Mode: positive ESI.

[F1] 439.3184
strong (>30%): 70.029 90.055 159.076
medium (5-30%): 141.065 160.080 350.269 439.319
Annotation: Best ion formula, uncertain: C24H43N2O5+. Retention 11.5 min.
Peak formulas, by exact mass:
439.319 C24H43N2O5+ precursor
350.269 C21H36NO3+
159.076 C6H11N2O3+
141.065 C6H9N2O2+
90.055 C3H8NO2+
70.029 C3H4NO+

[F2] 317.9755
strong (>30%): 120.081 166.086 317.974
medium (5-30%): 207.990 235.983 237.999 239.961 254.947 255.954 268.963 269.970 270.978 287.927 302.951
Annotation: Reads as inorganic or metal-containing ion. Retention 11.3 min.

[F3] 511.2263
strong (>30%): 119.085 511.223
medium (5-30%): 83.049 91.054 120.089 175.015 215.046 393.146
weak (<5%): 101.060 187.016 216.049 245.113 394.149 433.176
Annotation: Best ion formula, uncertain: C29H36O6P+. Retention 11.6 min.
Peak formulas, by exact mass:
511.223 C29H36O6P+ precursor
393.146 C20H26O6P+
215.046 C9H12O4P+
175.015 C6H8O4P+
119.085 C9H11+
101.060 C5H9O2+
91.054 C7H7+
83.049 C5H7O+
Possible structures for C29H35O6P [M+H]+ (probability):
0.10 CC(C)(c1ccccc1)c1ccc(OP2(=O)OCC(CO)(CO)CO2)c(C(C)(C)c2ccccc2)c1 (in silico)
0.90 other

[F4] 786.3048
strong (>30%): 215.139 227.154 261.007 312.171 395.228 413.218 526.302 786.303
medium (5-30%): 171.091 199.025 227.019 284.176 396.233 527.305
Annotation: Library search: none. No formula scored well. Low-mass fragments fit 171.091 C11H11N2+. Retention 11.2 min.

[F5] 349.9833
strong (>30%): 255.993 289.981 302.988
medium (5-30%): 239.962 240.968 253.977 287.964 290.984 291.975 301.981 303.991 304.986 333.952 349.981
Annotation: Reads as inorganic or metal-containing ion. Retention 11.5 min.

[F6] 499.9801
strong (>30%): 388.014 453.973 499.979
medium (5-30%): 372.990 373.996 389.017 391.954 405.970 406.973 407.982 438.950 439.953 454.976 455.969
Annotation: Reads as inorganic or metal-containing ion. Retention 11.6 min.

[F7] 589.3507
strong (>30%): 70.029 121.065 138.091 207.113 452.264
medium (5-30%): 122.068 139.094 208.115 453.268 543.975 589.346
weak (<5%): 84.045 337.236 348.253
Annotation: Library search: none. No formula scored well. Low-mass fragments fit 138.091 C8H12NO+, 121.065 C8H9O+, 70.029 C3H4NO+. Retention 11.3 min.

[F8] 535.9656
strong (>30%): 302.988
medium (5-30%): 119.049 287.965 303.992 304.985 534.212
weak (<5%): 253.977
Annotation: Reads as inorganic or metal-containing ion. Retention 11.6 min.

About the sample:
Species: Burkholderia
Mass spectrometer: impact
Preparation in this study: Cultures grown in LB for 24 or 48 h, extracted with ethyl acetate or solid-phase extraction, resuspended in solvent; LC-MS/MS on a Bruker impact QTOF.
Run details: genotype: wild type; extract: solid-phase extraction; strain: Burkholderia cenocepacia J2315; medium: LB
Project: Burkholderia trimethoprim LB
Keywords: Burkholderia, Trimethoprim
